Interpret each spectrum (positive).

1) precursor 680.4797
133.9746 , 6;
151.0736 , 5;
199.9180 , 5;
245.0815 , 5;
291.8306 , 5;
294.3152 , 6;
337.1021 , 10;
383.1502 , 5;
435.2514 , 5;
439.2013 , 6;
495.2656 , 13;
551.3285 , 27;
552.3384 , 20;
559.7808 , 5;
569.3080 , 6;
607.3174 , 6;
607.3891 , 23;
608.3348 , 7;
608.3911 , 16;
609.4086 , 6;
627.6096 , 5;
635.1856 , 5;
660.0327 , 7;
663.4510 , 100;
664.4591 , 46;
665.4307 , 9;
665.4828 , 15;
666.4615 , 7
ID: Likely Tris(2,4-di-tert-butylphenyl)phosphate, CC(C)(C)c1ccc(OP(=O)(Oc2ccc(C(C)(C)C)cc2C(C)(C)C)Oc2ccc(C(C)(C)C)cc2C(C)(C)C)c(C(C)(C)C)c1 (C42H63O4P, [M+NH4]+). Eluted at 382 s.
Candidates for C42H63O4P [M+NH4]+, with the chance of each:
Tris(2,4-di-tert-butylphenyl)phosphate, CC(C)(C)c1ccc(OP(=O)(Oc2ccc(C(C)(C)C)cc2C(C)(C)C)Oc2ccc(C(C)(C)C)cc2C(C)(C)C)c(C(C)(C)C)c1: 78%
something else: 22%
Annotated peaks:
294.3152 C20H40N+
439.2013 C26H32O4P+
495.2656 C30H40O4P+ (C12H27N lost)
551.3285 C34H48O4P+ (C8H19N lost)
607.3891 C38H56O4P+ (C4H11N lost)
609.4086 C38H58O4P+ (C4H9N lost)
663.4510 C42H64O4P+ (NH3 lost)

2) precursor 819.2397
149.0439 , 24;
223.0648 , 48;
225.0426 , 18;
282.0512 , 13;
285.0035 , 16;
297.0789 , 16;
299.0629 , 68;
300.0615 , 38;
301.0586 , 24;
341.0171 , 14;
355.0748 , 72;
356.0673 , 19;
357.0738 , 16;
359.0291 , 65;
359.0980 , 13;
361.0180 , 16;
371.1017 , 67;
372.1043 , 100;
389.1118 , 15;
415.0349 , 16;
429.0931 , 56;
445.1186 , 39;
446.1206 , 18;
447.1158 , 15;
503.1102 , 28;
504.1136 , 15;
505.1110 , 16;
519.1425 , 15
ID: Reads as siloxane background ion. Eluted at 386 s.

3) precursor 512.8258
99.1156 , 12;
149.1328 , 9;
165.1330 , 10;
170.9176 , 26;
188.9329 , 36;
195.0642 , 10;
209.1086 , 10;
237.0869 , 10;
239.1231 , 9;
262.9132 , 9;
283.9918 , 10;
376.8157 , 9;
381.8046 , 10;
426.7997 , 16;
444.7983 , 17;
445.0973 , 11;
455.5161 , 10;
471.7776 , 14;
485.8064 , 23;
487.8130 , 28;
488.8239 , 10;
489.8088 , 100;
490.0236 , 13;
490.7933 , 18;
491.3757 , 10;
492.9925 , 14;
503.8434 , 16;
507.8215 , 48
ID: No confident match or formula. Eluted at 395 s.

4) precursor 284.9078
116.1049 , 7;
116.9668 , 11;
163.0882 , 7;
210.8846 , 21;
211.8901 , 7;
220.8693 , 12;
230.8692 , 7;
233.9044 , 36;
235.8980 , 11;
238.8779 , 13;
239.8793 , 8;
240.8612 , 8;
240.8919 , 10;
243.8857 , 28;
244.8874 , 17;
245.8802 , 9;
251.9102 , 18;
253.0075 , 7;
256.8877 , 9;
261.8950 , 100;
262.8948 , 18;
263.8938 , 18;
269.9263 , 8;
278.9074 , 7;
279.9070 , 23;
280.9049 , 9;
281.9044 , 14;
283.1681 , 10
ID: Reads as inorganic or metal-containing ion. Eluted at 398 s.

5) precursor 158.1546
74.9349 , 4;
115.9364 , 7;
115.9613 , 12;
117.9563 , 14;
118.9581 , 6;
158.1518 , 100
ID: Reads as inorganic or metal-containing ion. A better scan would help confirm this. Eluted at 398 s.

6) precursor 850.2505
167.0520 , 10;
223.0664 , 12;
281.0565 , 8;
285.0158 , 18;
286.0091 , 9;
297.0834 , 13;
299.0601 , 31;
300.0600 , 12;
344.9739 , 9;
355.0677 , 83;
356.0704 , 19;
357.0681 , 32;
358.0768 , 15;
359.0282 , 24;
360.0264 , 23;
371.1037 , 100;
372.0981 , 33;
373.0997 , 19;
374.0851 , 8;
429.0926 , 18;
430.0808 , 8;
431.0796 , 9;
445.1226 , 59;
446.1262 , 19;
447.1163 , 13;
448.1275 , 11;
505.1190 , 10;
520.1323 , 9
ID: Reads as siloxane background ion. A better scan would help confirm this. Eluted at 409 s.

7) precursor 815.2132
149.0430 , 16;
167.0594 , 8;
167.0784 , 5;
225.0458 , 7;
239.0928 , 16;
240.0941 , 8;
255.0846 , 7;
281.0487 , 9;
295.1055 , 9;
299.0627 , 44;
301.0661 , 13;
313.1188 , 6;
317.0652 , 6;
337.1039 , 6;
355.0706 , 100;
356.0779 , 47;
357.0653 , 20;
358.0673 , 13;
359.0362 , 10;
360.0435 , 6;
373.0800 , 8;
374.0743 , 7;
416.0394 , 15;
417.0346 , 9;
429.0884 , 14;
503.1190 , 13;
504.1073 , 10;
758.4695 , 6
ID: Reads as siloxane background ion. A better scan would help confirm this. Eluted at 409 s.

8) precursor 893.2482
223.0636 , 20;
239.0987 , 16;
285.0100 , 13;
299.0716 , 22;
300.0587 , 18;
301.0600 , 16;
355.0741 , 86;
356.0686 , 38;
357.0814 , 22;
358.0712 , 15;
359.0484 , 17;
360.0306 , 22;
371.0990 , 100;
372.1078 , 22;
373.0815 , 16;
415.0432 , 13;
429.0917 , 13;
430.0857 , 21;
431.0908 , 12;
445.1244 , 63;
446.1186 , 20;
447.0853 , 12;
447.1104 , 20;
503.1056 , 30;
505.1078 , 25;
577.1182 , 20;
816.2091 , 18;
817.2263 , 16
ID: Reads as siloxane background ion. A better scan would help confirm this. Eluted at 411 s.

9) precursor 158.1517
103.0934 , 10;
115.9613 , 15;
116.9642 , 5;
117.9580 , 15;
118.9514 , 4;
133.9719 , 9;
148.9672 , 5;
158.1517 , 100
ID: Reads as inorganic or metal-containing ion. Eluted at 417 s.

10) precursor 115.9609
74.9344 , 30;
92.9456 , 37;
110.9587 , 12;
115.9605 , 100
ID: Reads as inorganic or metal-containing ion. Eluted at 418 s.

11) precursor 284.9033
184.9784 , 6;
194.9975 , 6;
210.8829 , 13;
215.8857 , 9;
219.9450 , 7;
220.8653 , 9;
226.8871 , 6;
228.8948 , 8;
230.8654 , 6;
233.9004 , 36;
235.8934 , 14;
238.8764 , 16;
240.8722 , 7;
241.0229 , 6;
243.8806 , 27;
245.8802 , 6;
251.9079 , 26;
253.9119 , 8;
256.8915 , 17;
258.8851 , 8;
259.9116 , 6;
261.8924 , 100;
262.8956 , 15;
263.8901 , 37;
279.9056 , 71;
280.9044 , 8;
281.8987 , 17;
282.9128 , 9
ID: Reads as inorganic or metal-containing ion. Eluted at 422 s.

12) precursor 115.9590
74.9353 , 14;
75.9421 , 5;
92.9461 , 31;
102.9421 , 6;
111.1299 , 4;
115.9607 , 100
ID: Reads as inorganic or metal-containing ion. Eluted at 427 s.

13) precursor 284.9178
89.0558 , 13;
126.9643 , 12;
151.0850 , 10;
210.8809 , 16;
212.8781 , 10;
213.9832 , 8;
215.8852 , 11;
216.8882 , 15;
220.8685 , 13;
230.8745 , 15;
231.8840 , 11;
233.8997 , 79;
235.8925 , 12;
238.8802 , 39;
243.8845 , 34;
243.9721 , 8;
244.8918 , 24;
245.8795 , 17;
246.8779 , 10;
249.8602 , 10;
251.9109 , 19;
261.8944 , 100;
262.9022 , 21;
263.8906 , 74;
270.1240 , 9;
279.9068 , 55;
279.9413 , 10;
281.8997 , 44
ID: Reads as inorganic or metal-containing ion. A better scan would help confirm this. Eluted at 429 s.

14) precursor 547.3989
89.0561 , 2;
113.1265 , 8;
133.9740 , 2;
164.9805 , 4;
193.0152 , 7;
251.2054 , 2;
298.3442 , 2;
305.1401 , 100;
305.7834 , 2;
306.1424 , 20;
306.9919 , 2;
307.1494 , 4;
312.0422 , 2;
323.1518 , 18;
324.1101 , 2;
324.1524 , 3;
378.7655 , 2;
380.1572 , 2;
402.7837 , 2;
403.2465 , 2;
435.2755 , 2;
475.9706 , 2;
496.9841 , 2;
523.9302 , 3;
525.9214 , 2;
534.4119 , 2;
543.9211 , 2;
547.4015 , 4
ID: Tentatively Tris(2-ethylhexyl)trimellitate, CCCCC(CC)COC(=O)c1ccc(C(=O)OCC(CC)CCCC)c(C(=O)OCC(CC)CCCC)c1 or a related isomer (C33H54O6, [M+H]+). A better scan would help confirm this. Eluted at 431 s.
Candidates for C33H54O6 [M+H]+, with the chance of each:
Tris(2-ethylhexyl)trimellitate, CCCCC(CC)COC(=O)c1ccc(C(=O)OCC(CC)CCCC)c(C(=O)OCC(CC)CCCC)c1: 37%
trioctyl benzene-1,2,4-tricarboxylate, CCCCCCCCOC(=O)c1ccc(C(=O)OCCCCCCCC)c(C(=O)OCCCCCCCC)c1: 19%
trioctan-2-yl benzene-1,2,4-tricarboxylate, CCCCCCC(C)OC(=O)c1ccc(C(=O)OC(C)CCCCCC)c(C(=O)OC(C)CCCCCC)c1: 4%
tris(2-methylheptyl) benzene-1,2,4-tricarboxylate, CCCCCC(C)COC(=O)c1ccc(C(=O)OCC(C)CCCCC)c(C(=O)OCC(C)CCCCC)c1: 3%
something else: 37%
Annotated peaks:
305.1401 C17H21O5+
547.4015 C33H55O6+ (precursor)

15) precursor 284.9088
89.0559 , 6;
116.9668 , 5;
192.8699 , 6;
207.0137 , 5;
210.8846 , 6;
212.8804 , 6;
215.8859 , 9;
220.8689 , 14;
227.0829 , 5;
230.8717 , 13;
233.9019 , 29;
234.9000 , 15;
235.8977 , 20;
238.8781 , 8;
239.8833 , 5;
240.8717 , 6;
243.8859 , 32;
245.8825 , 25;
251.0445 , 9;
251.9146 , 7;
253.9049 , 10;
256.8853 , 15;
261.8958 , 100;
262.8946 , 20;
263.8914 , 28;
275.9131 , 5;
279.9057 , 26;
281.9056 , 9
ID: Reads as inorganic or metal-containing ion. Eluted at 436 s.

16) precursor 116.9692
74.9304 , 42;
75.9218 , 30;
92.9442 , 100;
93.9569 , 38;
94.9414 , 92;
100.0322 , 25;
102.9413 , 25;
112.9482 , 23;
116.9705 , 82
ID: Reads as inorganic or metal-containing ion. A better scan would help confirm this. Eluted at 436 s.

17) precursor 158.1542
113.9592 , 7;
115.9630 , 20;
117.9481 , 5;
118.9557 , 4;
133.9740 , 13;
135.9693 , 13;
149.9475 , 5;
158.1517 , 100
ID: Tentative composition C9H20NO+. A better scan would help confirm this. Eluted at 437 s.

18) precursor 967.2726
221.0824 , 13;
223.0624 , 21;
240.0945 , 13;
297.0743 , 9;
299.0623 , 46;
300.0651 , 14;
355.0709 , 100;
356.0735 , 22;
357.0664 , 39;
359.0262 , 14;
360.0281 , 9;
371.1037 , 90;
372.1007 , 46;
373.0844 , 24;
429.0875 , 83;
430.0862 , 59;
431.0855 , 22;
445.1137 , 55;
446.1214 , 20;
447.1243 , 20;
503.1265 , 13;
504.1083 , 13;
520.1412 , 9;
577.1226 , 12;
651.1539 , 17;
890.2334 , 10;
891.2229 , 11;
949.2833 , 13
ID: Reads as siloxane background ion. A better scan would help confirm this. Eluted at 437 s.

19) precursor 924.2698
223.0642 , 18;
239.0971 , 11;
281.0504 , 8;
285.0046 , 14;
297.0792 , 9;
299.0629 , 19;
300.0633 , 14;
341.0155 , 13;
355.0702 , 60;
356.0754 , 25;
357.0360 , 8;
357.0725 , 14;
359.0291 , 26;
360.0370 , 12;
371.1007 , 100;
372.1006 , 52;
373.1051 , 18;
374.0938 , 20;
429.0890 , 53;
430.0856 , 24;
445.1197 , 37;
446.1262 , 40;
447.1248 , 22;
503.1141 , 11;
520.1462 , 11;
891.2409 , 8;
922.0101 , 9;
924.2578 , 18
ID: Reads as siloxane background ion. A better scan would help confirm this. Eluted at 438 s.

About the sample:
Acquired on: maXis
Run details: run type: blank
Dataset: DrugMetabolism
